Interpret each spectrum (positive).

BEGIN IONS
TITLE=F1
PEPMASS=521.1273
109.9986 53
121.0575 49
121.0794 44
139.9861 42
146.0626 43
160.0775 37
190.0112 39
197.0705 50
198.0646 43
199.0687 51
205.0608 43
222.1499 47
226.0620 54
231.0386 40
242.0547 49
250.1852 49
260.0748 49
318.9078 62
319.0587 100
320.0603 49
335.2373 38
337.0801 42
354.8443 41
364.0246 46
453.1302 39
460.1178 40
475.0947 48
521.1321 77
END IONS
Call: [M+Na]+ of C28H22N2O7, probably EiM07-29406, O=C(COc1ccc2c(-c3ccccc3)cc(=O)oc2c1)NC(Cc1c[nH]c2ccc(O)cc12)C(=O)O. Another ion of the same compound would help confirm this. Observed at 277 s.
Fragment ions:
160.0775 = C10H10NO+
190.0112 = C7H5NNaO4+
226.0620 = C15H9NNa+
460.1178 = C27H19NNaO5+ (CH3NO2 lost)
475.0947 = C26H16N2NaO6+ (C2H6O lost)
521.1321 = C28H22N2NaO7+ precursor

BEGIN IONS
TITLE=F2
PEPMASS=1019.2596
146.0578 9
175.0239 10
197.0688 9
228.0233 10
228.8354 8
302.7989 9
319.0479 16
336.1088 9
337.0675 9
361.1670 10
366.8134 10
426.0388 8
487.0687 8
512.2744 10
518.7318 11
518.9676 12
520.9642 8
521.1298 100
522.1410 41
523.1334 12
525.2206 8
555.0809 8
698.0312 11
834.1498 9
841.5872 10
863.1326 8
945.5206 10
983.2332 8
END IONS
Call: Tentative composition C56H44N4NaO14+. Another ion of the same compound would help confirm this. Some main peaks are unassigned, so the spectrum may be mixed. Observed at 279 s.

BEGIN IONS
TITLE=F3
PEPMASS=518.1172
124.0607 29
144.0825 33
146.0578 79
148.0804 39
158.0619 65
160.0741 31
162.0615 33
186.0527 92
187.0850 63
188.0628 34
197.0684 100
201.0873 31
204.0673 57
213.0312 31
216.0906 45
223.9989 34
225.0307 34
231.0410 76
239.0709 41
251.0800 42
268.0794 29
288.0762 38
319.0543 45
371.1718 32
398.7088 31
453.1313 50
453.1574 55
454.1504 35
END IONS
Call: Tentative composition C29H21NNaO7+. Another ion of the same compound would help confirm this. Observed at 280 s.
Fragment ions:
144.0825 = C10H10N+
146.0578 = C7H9NNaO+
158.0619 = C10H8NO+
186.0527 = C9H9NNaO2+
204.0673 = C11H10NO3+
231.0410 = C14H8NaO2+
453.1313 = C28H21O6+ (CNNaO lost)

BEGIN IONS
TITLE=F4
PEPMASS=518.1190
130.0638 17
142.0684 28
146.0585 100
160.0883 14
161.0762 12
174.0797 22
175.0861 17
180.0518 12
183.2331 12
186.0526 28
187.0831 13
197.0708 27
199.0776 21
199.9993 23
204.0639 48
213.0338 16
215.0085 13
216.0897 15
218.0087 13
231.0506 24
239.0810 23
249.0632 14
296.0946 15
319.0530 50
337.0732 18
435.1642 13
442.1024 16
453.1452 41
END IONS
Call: Tentative composition C29H21NNaO7+. Another ion of the same compound would help confirm this. Observed at 282 s.
Fragment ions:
146.0585 = C7H9NNaO+
180.0518 = C5H10NO6+
186.0526 = C9H9NNaO2+
199.0776 = C13H11O2+
296.0946 = C17H14NO4+

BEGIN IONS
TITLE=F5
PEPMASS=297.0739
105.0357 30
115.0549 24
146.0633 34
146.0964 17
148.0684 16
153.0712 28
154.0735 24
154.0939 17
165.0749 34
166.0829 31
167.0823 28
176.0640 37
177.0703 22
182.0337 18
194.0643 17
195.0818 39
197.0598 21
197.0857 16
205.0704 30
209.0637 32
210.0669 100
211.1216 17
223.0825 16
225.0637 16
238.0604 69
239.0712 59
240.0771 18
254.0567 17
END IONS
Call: Tentative composition C17H13O5+. A better scan would help confirm this. Observed at 283 s.

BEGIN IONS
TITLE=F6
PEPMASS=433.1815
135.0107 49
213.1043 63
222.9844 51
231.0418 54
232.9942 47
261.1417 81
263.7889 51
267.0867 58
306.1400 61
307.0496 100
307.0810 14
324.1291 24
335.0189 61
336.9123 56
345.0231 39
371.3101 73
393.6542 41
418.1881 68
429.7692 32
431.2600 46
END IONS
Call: Tentative composition C22H26N4NaO4+. Another ion of the same compound would help confirm this. Observed at 284 s.

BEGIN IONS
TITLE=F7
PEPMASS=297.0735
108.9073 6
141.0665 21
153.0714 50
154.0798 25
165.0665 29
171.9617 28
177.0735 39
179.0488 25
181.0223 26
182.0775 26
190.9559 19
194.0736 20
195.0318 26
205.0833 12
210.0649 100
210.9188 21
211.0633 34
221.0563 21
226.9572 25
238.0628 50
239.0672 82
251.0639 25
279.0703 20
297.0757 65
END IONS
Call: Ion C17H13O5+, likely [M+H]+ of C17H12O5; structure open. Some main peaks are unassigned, so the spectrum may be mixed. Observed at 286 s.

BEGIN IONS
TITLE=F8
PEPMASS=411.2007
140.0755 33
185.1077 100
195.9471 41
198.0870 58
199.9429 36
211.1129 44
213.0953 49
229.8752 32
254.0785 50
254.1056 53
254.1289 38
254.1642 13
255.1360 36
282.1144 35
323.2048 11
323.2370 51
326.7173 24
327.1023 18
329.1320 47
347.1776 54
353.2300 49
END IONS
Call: Likely CC(C(=O)NCC1CCCO1)N1C(=O)N2CCc3c([nH]c4ccccc34)C2(C)C1=O or a close isomer (C22H26N4O4, [M+H]+). A better scan would help confirm this. Observed at 288 s.
Fragment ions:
185.1077 = C12H13N2+
198.0870 = C8H12N3O3+
211.1129 = C15H15O+
254.1289 = C15H16N3O+ (C7H11NO3 lost)
254.1642 = C16H20N3+ (C6H7NO4 lost)
282.1144 = C17H16NO3+ (C5H11N3O lost)
329.1320 = C21H17N2O2+ (CH10N2O2 lost)
Possible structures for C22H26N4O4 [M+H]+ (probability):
CC(C(=O)NCC1CCCO1)N1C(=O)N2CCc3c([nH]c4ccccc34)C2(C)C1=O 74%
other 26%

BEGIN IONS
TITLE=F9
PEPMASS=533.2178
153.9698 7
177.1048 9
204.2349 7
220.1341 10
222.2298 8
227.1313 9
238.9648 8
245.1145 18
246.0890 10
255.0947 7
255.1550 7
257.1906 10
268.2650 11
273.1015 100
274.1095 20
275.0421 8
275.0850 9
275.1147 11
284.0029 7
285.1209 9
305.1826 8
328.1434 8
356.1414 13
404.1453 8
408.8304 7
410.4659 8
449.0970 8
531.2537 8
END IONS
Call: Likely CSCCC(NC(=O)C1Cc2c([nH]c3ccccc23)C2c3ccccc3C(=O)N12)C(=O)NCC1CCCO1 or a close isomer (C29H32N4O4S, [M+H]+). Class: Carboxylic acids and derivatives. Observed at 293 s.
Fragment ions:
153.9698 = C4N3O2S+
220.1341 = C13H18NO2+
255.1550 = C13H23N2OS+
257.1906 = C18H25O+
328.1434 = C21H18N3O+
Possible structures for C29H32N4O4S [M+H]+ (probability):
CSCCC(NC(=O)C1Cc2c([nH]c3ccccc23)C2c3ccccc3C(=O)N12)C(=O)NCC1CCCO1 83%
other 17%

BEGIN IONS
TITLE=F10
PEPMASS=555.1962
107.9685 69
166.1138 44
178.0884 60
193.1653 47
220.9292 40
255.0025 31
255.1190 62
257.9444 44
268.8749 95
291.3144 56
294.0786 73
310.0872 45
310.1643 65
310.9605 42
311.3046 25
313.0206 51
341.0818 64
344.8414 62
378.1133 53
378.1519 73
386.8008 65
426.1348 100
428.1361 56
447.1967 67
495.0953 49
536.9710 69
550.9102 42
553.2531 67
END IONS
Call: Likely CSCCC(NC(=O)C1Cc2c([nH]c3ccccc23)C2c3ccccc3C(=O)N12)C(=O)NCC1CCCO1 or a close isomer (C29H32N4O4S, [M+Na]+). Another ion of the same compound would help confirm this. Observed at 295 s.
Fragment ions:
193.1653 = C7H21N4O2+

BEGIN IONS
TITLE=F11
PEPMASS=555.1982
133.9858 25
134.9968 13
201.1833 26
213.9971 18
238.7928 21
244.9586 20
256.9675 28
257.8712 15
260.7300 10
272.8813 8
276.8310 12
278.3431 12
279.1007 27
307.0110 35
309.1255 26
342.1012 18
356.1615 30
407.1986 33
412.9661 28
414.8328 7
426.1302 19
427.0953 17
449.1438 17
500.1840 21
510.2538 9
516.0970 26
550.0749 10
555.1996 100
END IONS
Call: Likely CSCCC(NC(=O)C1Cc2c([nH]c3ccccc23)C2c3ccccc3C(=O)N12)C(=O)NCC1CCCO1 or a close isomer (C29H32N4O4S, [M+Na]+). Another ion of the same compound would help confirm this. Observed at 296 s.
Fragment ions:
427.0953 = C24H20NaO4S+ (C5H12N4 lost)
500.1840 = C28H31NNaO4S+ (CHN3 lost)
555.1996 = C29H32N4NaO4S+ precursor

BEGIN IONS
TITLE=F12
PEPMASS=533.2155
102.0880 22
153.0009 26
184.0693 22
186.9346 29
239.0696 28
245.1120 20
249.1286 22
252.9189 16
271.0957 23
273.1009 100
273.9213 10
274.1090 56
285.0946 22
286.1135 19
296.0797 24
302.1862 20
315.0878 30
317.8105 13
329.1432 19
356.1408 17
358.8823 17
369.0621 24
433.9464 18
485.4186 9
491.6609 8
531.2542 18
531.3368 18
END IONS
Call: Likely CSCCC(NC(=O)C1Cc2c([nH]c3ccccc23)C2c3ccccc3C(=O)N12)C(=O)NCC1CCCO1 or a close isomer (C29H32N4O4S, [M+H]+). Observed at 296 s.
Fragment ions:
153.0009 = C7H5O2S+
239.0696 = C15H11O3+
245.1120 = C14H17N2S+
286.1135 = C13H20NO4S+
302.1862 = C17H24N3O2+
369.0621 = C17H13N4O4S+ (C12H20 lost)
Possible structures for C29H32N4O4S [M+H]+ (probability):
CSCCC(NC(=O)C1Cc2c([nH]c3ccccc23)C2c3ccccc3C(=O)N12)C(=O)NCC1CCCO1 79%
other 21%

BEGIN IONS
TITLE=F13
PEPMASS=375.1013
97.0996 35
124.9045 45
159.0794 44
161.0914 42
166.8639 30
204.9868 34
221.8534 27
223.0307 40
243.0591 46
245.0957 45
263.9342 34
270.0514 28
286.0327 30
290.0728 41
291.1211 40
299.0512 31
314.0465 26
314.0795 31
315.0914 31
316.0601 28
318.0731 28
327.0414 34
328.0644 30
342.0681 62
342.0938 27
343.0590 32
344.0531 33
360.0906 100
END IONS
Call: Mass differences fit C5H8O4 to 243.0591. Small ions: 97.0996 C7H13+. Formula: undetermined. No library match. Observed at 302 s.

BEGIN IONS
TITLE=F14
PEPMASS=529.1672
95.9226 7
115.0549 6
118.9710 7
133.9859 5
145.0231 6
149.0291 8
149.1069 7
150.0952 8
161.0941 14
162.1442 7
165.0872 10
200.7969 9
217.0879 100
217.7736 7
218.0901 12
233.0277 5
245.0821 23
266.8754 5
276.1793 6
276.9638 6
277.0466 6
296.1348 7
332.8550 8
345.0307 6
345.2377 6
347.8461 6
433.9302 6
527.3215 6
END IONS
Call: Likely CCC(NC(=O)Cc1c(C)c2ccc(OC)c(C)c2oc1=O)C(=O)NC(Cc1ccc(Cl)cc1)C(=O)O or a close isomer (C27H29ClN2O7, [M+H]+). A better scan would help confirm this. Observed at 311 s.
Fragment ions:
115.0549 = C9H7+
145.0231 = C4H5N2O4+
149.1069 = C9H13N2+
161.0941 = C6H13N2O3+
165.0872 = C5H13N2O4+
217.0879 = C13H13O3+
345.0307 = C16H10ClN2O5+ (C11H20O2 lost)
Possible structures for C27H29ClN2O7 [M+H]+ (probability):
CCC(NC(=O)Cc1c(C)c2ccc(OC)c(C)c2oc1=O)C(=O)NC(Cc1ccc(Cl)cc1)C(=O)O 74%
other 26%

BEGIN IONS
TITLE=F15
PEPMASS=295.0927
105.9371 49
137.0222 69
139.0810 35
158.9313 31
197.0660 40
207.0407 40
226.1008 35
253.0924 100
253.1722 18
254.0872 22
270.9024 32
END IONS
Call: Tentative composition C18H15O4+. A better scan would help confirm this. Some main peaks are unassigned, so the spectrum may be mixed. Observed at 318 s.

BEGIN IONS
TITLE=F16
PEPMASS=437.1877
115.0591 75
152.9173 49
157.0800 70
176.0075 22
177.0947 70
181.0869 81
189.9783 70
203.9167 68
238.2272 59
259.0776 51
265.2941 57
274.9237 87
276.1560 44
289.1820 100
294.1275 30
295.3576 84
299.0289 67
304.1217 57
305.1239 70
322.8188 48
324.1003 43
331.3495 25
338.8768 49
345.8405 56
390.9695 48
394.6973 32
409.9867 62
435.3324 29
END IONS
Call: Tentative composition C24H30NaO6+. A better scan would help confirm this. Some main peaks are unassigned, so the spectrum may be mixed. Observed at 320 s.

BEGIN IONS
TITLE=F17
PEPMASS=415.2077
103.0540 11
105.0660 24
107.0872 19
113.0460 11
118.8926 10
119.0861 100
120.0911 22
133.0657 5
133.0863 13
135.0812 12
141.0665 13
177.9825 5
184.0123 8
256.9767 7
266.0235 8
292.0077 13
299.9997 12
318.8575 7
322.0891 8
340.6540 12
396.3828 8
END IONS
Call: Ion C24H31O6+, likely [M+H]+ of C24H30O6; structure open. A better scan would help confirm this. Observed at 323 s.
Fragment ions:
103.0540 = C8H7+
107.0872 = C8H11+
119.0861 = C9H11+
133.0657 = C9H9O+
135.0812 = C9H11O+
Possible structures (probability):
COCC(Cc1ccc(OC)c(OC)c1)C(COC)Cc1cc(OC)c2c(c1)OCO2 as [M+H-H2O]+ 11%
Dimethyldibenzylidene sorbitol, Cc1ccc(C2OC3COC(c4ccc(C)c(C)c4)OC3C(C(O)CO)O2)cc1C as [M+H]+ 10%
other 79%

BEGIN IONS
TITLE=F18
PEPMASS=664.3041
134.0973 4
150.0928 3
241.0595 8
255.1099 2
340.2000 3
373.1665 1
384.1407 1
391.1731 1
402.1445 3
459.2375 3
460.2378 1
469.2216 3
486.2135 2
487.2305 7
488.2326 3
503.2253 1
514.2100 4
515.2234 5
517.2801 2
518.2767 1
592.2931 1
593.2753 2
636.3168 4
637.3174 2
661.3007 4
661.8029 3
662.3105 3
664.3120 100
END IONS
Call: Mass differences fit CO to 636.3168, C12H20O10 to 340.2000. Formula: undetermined. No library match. Observed at 324 s.

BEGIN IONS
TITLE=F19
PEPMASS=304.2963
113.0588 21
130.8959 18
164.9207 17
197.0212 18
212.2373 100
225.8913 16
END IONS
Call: Composition C21H38N+; not identified further. Class: Benzene and substituted derivatives. A better scan would help confirm this. Observed at 333 s.
Fragment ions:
212.2373 = C14H30N+ (C7H8 lost)

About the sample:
MS platform: maXis
Study design: Spectral library of NIH Natural Product Library compounds, each acquired as a single pure compound at 10 µM in methanol by LC-MS/MS. There is no biological comparison; the runs serve as reference spectra.
Sample: material: natural product library compound MLS001140964; run type: standard; method: Bruker maXis qTOF, positive ESI, C18 reversed phase LC-MS/MS
Study: NIH Natural Products Library
